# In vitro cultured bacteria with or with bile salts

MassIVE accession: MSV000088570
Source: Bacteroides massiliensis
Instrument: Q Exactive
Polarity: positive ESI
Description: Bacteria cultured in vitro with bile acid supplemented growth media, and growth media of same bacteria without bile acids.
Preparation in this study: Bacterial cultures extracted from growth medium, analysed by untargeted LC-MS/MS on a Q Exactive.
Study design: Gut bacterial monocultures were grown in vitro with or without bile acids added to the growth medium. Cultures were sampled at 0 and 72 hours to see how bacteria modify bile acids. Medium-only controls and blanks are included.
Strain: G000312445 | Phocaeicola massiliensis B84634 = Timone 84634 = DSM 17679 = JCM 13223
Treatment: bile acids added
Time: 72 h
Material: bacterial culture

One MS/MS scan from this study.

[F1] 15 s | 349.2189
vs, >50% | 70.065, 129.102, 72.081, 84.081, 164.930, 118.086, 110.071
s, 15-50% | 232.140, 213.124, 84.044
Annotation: Small ions: 129.102 C6H13N2O+, 118.086 C5H12NO2+, 110.071 C5H8N3+, 84.081 C5H10N+, 84.044 C4H6NO+, 72.081 C4H10N+, 70.065 C4H8N+. Ranked ion formulas (unconfirmed): C13H29N6O5+ (score 0.14, explains 79%). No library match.
